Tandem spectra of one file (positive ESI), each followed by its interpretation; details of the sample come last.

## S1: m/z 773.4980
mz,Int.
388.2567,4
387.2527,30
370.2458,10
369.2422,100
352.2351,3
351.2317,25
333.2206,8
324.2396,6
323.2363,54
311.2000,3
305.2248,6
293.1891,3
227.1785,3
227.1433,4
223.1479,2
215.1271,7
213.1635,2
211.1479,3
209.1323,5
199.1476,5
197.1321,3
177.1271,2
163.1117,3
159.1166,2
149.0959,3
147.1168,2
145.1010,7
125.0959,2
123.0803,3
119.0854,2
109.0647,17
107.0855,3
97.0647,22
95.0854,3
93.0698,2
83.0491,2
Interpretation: Ion formula probably C48H69O8+. Eluted at 5.1 min.
Annotated peaks: 97.0647: C6H9O+; 109.0647: C7H9O+; 145.1010: C11H13+; 199.1476: C15H19+; 209.1323: C16H17+; 215.1271: C11H19O4+; 227.1433: C16H19O+; 305.2248: C23H29+; 323.2363: C23H31O+; 333.2206: C24H29O+; 351.2317: C24H31O2+; 369.2422: C24H33O3+; 387.2527: C24H35O4+

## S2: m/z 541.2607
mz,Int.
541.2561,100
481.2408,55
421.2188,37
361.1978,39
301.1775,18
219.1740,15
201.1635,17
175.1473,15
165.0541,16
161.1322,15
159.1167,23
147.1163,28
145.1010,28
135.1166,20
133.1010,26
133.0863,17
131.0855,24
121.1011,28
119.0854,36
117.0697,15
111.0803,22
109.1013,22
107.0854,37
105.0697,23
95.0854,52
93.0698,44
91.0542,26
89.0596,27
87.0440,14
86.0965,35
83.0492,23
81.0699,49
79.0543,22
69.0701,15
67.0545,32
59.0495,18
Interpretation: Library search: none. Tentative formulas, best first: C22H41N2O13+ 0.14. Neutral losses: C2H4O2 to 481.2408, C6H12O6 to 361.1978. Fragments with one fitting formula: 161.1322 C12H17+, 159.1167 C12H15+, 147.1163 C11H15+, 145.1010 C11H13+, 135.1166 C10H15+, 131.0855 C10H11+, 121.1011 C9H13+, 119.0854 C9H11+, 117.0697 C9H9+, 109.1013 C8H13+, 107.0854 C8H11+, 105.0697 C8H9+, 95.0854 C7H11+, 93.0698 C7H9+, 91.0542 C7H7+, 89.0596 C4H9O2+, 87.0440 C4H7O2+, 86.0965 C5H12N+, 83.0492 C5H7O+, 81.0699 C6H9+, 79.0543 C6H7+, 69.0701 C5H9+, 67.0545 C5H7+, 59.0495 C3H7O+. Often a marker: 91.0542 (benzyl or tropylium), 89.0596 (polyethylene glycol unit), 86.0965 (leucine or isoleucine immonium); isomers are possible. Eluted at 5.1 min.

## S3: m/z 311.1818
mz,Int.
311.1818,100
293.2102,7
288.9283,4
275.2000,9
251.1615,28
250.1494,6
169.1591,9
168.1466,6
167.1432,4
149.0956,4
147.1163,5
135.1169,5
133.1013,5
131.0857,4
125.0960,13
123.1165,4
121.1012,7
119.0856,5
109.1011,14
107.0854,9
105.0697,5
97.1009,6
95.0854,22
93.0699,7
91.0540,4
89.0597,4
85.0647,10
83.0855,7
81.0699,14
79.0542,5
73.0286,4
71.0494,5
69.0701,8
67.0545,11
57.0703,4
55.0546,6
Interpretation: C15H28NaO5+; most likely C15H28O5 as [M+Na]+. No structure assigned. This scan alone may not settle the call. Eluted at 5.0 min.
Annotated peaks: 55.0546: C4H7+; 57.0703: C4H9+; 67.0545: C5H7+; 69.0701: C5H9+; 71.0494: C4H7O+; 73.0286: C3H5O2+; 79.0542: C6H7+; 81.0699: C6H9+; 83.0855: C6H11+; 85.0647: C5H9O+; 89.0597: C4H9O2+; 91.0540: C7H7+; 93.0699: C7H9+; 95.0854: C7H11+; 97.1009: C7H13+; 105.0697: C8H9+; 107.0854: C8H11+; 109.1011: C8H13+; 119.0856: C9H11+; 121.1012: C9H13+; 123.1165: C9H15+; 125.0960: C8H13O+; 131.0857: C10H11+; 135.1169: C10H15+; 147.1163: C11H15+; 149.0956: C10H13O+; 167.1432: C11H19O+; 169.1591: C11H21O+; 251.1615: C13H24NaO3+ (loss of C2H4O2); 311.1818: C15H28NaO5+ (precursor)

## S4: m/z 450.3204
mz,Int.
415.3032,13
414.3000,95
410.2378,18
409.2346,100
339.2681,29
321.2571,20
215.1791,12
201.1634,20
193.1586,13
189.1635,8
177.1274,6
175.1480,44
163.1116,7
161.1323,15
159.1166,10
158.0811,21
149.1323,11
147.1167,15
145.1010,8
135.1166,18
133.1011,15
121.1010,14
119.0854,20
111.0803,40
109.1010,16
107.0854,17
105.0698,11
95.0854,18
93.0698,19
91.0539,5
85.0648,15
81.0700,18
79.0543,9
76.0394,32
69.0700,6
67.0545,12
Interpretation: Ion formula C26H44NO5+; adduct and structure open. Class: Steroids and steroid derivatives. Eluted at 5.0 min.
Annotated peaks: 67.0545: C5H7+; 69.0700: C5H9+; 76.0394: C2H6NO2+; 79.0543: C6H7+; 81.0700: C6H9+; 85.0648: C5H9O+; 91.0539: C7H7+; 93.0698: C7H9+; 95.0854: C7H11+; 105.0698: C8H9+; 107.0854: C8H11+; 109.1010: C8H13+; 111.0803: C7H11O+; 119.0854: C9H11+; 121.1010: C9H13+; 135.1166: C10H15+; 145.1010: C11H13+; 147.1167: C11H15+; 149.1323: C11H17+; 158.0811: C7H12NO3+; 159.1166: C12H15+; 161.1323: C12H17+; 163.1116: C11H15O+; 175.1480: C13H19+; 177.1274: C12H17O+; 189.1635: C14H21+; 193.1586: C13H21O+; 201.1634: C15H21+; 215.1791: C16H23+; 321.2571: C24H33+; 339.2681: C24H35O+; 414.3000: C26H40NO3+ (loss of 2 H2O)

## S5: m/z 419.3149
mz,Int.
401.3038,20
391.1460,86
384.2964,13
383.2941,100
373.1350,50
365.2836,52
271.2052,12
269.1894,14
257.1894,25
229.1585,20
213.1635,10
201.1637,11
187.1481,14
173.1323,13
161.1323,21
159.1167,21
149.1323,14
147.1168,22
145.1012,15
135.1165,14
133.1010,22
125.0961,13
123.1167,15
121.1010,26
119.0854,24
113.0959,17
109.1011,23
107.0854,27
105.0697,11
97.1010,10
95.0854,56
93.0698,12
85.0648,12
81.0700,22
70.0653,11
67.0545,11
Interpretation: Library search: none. No formula scored well. Neutral losses: H2O to 401.3038, 2 H2O to 383.2941, 3 H2O to 365.2836. Fragments with one fitting formula: 173.1323 C13H17+, 161.1323 C12H17+, 159.1167 C12H15+, 149.1323 C11H17+, 147.1168 C11H15+, 145.1012 C11H13+, 135.1165 C10H15+, 125.0961 C8H13O+, 123.1167 C9H15+, 121.1010 C9H13+, 119.0854 C9H11+, 109.1011 C8H13+, 107.0854 C8H11+, 105.0697 C8H9+, 97.1010 C7H13+, 95.0854 C7H11+, 93.0698 C7H9+, 85.0648 C5H9O+, 81.0700 C6H9+, 70.0653 C4H8N+, 67.0545 C5H7+. Eluted at 5.1 min.

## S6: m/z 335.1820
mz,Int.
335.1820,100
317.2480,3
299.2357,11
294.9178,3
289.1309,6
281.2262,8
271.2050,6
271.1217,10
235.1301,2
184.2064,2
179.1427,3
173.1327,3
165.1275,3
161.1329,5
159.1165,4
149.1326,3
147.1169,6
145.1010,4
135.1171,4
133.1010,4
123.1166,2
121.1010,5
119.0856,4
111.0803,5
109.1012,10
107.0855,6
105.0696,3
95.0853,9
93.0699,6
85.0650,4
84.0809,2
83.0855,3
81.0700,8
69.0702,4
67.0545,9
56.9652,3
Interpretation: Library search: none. No formula scored well. Fragments with one fitting formula: 173.1327 C13H17+, 165.1275 C11H17O+, 161.1329 C12H17+, 159.1165 C12H15+, 149.1326 C11H17+, 147.1169 C11H15+, 145.1010 C11H13+, 135.1171 C10H15+, 123.1166 C9H15+, 121.1010 C9H13+, 119.0856 C9H11+, 109.1012 C8H13+, 107.0855 C8H11+, 105.0696 C8H9+, 95.0853 C7H11+, 93.0699 C7H9+, 85.0650 C5H9O+, 84.0809 C5H10N+, 83.0855 C6H11+, 81.0700 C6H9+, 69.0702 C5H9+, 67.0545 C5H7+. Often a marker: 84.0809 (lysine or pipecolate immonium); isomers are possible. Eluted at 5.0 min.

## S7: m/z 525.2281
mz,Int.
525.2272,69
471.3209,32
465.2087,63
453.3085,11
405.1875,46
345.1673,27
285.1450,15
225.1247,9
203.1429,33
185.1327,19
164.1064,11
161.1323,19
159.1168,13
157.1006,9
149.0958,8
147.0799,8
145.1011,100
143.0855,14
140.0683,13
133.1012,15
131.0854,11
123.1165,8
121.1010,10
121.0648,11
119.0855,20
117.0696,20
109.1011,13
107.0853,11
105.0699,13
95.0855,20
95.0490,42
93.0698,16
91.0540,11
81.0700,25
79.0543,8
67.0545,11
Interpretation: C24H38NaO11+; most likely C24H38O11 as [M+Na]+. No structure assigned. Eluted at 5.1 min.
Annotated peaks: 67.0545: C5H7+; 79.0543: C6H7+; 81.0700: C6H9+; 91.0540: C7H7+; 93.0698: C7H9+; 95.0490: C6H7O+; 95.0855: C7H11+; 105.0699: C8H9+; 107.0853: C8H11+; 109.1011: C8H13+; 117.0696: C9H9+; 119.0855: C9H11+; 121.0648: C8H9O+; 121.1010: C9H13+; 123.1165: C9H15+; 131.0854: C10H11+; 143.0855: C11H11+; 145.1011: C11H13+; 147.0799: C10H11O+; 149.0958: C10H13O+; 157.1006: C12H13+; 159.1168: C12H15+; 161.1323: C12H17+; 185.1327: C14H17+; 203.1429: C14H19O+; 225.1247: C14H18NaO+; 285.1450: C16H22NaO3+; 345.1673: C18H26NaO5+; 405.1875: C20H30NaO7+; 465.2087: C22H34NaO9+ (loss of C2H4O2); 525.2272: C24H38NaO11+ (precursor)

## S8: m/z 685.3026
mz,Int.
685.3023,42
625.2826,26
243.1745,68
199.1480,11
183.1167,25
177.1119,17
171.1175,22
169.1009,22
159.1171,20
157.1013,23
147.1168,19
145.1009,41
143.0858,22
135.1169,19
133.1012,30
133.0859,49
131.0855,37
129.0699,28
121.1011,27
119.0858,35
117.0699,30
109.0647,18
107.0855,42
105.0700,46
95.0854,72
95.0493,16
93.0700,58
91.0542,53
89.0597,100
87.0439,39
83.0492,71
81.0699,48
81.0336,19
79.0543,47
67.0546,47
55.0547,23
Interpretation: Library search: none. Tentative formulas, best first: C28H49N2O17+ 0.28; C33H49O15+ 0.18. Neutral losses: C2H4O2 to 625.2826. Fragments with one fitting formula: 171.1175 C13H15+, 169.1009 C13H13+, 159.1171 C12H15+, 157.1013 C12H13+, 147.1168 C11H15+, 145.1009 C11H13+, 143.0858 C11H11+, 135.1169 C10H15+, 131.0855 C10H11+, 129.0699 C10H9+, 121.1011 C9H13+, 119.0858 C9H11+, 117.0699 C9H9+, 107.0855 C8H11+, 105.0700 C8H9+, 95.0854 C7H11+, 95.0493 C6H7O+, 93.0700 C7H9+, 91.0542 C7H7+, 89.0597 C4H9O2+, 87.0439 C4H7O2+, 83.0492 C5H7O+, 81.0699 C6H9+, 81.0336 C5H5O+, 79.0543 C6H7+, 67.0546 C5H7+, 55.0547 C4H7+. Often a marker: 91.0542 (benzyl or tropylium), 89.0597 (polyethylene glycol unit); isomers are possible. Eluted at 5.1 min.

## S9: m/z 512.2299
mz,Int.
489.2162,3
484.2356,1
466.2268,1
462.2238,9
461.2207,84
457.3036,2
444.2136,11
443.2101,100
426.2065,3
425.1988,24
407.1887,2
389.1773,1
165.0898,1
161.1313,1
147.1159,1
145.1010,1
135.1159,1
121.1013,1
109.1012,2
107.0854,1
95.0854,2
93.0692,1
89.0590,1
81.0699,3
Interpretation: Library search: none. Tentative formulas, best first: C25H38NO8S+ 0.67. If C25H38NO8S+: peaks explained: 443.2101 C22H35O7S+, 425.1988 C22H33O6S+. Eluted at 5.1 min.

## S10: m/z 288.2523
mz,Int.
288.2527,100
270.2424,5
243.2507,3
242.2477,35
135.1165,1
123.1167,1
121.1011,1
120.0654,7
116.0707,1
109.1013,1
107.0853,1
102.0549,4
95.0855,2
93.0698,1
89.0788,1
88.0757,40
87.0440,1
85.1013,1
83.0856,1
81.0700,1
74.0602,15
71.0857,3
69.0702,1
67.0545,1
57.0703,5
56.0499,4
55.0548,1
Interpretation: C16H34NO3+; most likely C16H33NO3 as [M+H]+. No structure assigned. Eluted at 5.1 min.
Ranked candidates for C16H33NO3 [M+H]+: 2-[dodecyl(2-hydroxyethyl)amino]acetic acid, CCCCCCCCCCCCN(CCO)CC(=O)O (25%); something else (75%)
Annotated peaks: 56.0499: C3H6N+; 57.0703: C4H9+; 71.0857: C5H11+; 74.0602: C3H8NO+; 88.0757: C4H10NO+; 95.0855: C7H11+; 102.0549: C4H8NO2+; 120.0654: C4H10NO3+; 242.2477: C15H32NO+ (loss of CH2O2); 270.2424: C16H32NO2+ (loss of H2O); 288.2527: C16H34NO3+ (precursor)

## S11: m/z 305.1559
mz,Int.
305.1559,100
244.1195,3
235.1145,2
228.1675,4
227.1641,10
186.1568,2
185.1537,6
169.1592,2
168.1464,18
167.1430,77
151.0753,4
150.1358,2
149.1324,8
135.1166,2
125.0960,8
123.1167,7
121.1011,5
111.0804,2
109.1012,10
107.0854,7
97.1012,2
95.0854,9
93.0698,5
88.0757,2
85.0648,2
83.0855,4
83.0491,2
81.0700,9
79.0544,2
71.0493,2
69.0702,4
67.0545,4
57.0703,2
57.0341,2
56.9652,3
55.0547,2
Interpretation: [M+Na]+ of C12H26O7, probably Hexaethylene glycol, OCCOCCOCCOCCOCCOCCO. Another ion of the same compound would help confirm this. Eluted at 5.0 min.
Annotated peaks: 67.0545: C5H7+; 69.0702: C5H9+; 81.0700: C6H9+; 83.0855: C6H11+; 93.0698: C7H9+; 95.0854: C7H11+; 107.0854: C8H11+; 109.1012: C8H13+; 121.1011: C9H13+; 123.1167: C9H15+; 125.0960: C8H13O+; 149.1324: C11H17+; 151.0753: C9H11O2+; 167.1430: C11H19O+; 185.1537: C11H21O2+; 305.1559: C12H26NaO7+ (precursor)

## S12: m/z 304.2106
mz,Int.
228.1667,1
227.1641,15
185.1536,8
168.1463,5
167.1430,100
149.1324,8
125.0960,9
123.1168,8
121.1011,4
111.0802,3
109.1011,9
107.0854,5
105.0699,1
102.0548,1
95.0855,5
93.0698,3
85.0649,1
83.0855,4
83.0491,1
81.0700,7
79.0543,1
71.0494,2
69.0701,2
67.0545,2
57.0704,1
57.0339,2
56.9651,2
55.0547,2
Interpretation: C15H30NO5+; most likely C15H26O5 as [M+NH4]+. No structure assigned. Eluted at 5.0 min.
Annotated peaks: 81.0700: C6H9+; 95.0855: C7H11+; 107.0854: C8H11+; 109.1011: C8H13+; 123.1168: C9H15+; 125.0960: C8H13O+; 149.1324: C11H17+; 167.1430: C11H19O+; 185.1536: C11H21O2+; 227.1641: C13H23O3+ (loss of C2H7NO2)

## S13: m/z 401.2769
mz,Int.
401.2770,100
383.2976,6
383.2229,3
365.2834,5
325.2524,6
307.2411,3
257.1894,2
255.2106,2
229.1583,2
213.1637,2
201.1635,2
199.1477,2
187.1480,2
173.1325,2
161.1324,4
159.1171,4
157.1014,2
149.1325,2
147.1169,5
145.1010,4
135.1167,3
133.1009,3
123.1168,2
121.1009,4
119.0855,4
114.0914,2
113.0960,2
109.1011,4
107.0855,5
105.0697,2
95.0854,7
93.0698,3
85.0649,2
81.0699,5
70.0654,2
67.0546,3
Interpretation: Ion formula probably C24H37N2O3+. This scan alone may not settle the call. Eluted at 5.1 min.
Annotated peaks: 67.0546: C5H7+; 70.0654: C4H8N+; 81.0699: C6H9+; 85.0649: C5H9O+; 93.0698: C7H9+; 95.0854: C7H11+; 105.0697: C8H9+; 107.0855: C8H11+; 109.1011: C8H13+; 113.0960: C7H13O+; 114.0914: C6H12NO+; 119.0855: C9H11+; 121.1009: C9H13+; 123.1168: C9H15+; 135.1167: C10H15+; 145.1010: C11H13+; 147.1169: C11H15+; 149.1325: C11H17+; 157.1014: C12H13+; 159.1171: C12H15+; 161.1324: C12H17+; 173.1325: C13H17+; 187.1480: C14H19+; 199.1477: C15H19+; 201.1635: C15H21+; 213.1637: C16H21+; 229.1583: C16H21O+; 255.2106: C19H27+; 257.1894: C18H25O+; 307.2411: C23H31+ (loss of CH6N2O3); 325.2524: C23H33O+ (loss of CH4N2O2); 401.2770: C24H37N2O3+ (precursor)

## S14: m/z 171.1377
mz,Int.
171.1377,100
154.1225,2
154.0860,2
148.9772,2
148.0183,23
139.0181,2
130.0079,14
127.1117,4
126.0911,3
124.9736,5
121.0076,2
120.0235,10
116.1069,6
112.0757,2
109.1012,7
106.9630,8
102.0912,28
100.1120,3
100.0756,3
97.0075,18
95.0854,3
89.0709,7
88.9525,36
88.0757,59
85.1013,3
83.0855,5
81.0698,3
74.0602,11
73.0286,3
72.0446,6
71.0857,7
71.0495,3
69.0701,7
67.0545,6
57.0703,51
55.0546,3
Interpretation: Ion formula C10H19O2+; adduct and structure open. Some main peaks are unassigned, so the spectrum may be mixed. Eluted at 5.0 min.

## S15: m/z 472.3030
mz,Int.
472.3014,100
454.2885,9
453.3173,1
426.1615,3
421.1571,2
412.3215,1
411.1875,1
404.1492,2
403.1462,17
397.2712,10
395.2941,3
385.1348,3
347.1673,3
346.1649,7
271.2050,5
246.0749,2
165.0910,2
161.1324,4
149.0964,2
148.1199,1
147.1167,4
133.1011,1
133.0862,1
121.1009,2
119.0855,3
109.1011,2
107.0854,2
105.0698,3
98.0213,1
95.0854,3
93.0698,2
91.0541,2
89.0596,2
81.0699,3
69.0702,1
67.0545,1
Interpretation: Ion formula C26H43NNaO5+; adduct and structure open. Class: Steroids and steroid derivatives. Another ion of the same compound would help confirm this. Eluted at 5.1 min.
Annotated peaks: 67.0545: C5H7+; 69.0702: C5H9+; 81.0699: C6H9+; 91.0541: C7H7+; 93.0698: C7H9+; 95.0854: C7H11+; 98.0213: C2H5NNaO2+; 105.0698: C8H9+; 107.0854: C8H11+; 109.1011: C8H13+; 119.0855: C9H11+; 121.1009: C9H13+; 147.1167: C11H15+; 149.0964: C10H13O+; 161.1324: C12H17+; 165.0910: C10H13O2+; 271.2050: C19H27O+; 397.2712: C24H38NaO3+ (loss of C2H5NO2); 472.3014: C26H43NNaO5+ (precursor)

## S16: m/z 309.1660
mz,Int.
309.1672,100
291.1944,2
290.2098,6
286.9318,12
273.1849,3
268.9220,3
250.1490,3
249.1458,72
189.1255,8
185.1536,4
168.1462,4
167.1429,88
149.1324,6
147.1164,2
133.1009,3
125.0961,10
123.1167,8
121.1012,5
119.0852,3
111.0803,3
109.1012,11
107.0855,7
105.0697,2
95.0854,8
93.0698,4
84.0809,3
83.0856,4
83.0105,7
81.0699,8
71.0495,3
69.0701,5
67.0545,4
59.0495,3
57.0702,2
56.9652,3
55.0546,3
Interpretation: Ion formula probably C15H26NaO5+. This scan alone may not settle the call. Eluted at 5.0 min.
Annotated peaks: 67.0545: C5H7+; 69.0701: C5H9+; 81.0699: C6H9+; 83.0105: C2H4NaO2+; 83.0856: C6H11+; 93.0698: C7H9+; 95.0854: C7H11+; 107.0855: C8H11+; 109.1012: C8H13+; 121.1012: C9H13+; 123.1167: C9H15+; 125.0961: C8H13O+; 149.1324: C11H17+; 167.1429: C11H19O+; 185.1536: C11H21O2+; 189.1255: C11H18NaO+; 249.1458: C13H22NaO3+ (loss of C2H4O2); 309.1672: C15H26NaO5+ (precursor)

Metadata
Species: Homo sapiens
MS platform: Q Exactive
Study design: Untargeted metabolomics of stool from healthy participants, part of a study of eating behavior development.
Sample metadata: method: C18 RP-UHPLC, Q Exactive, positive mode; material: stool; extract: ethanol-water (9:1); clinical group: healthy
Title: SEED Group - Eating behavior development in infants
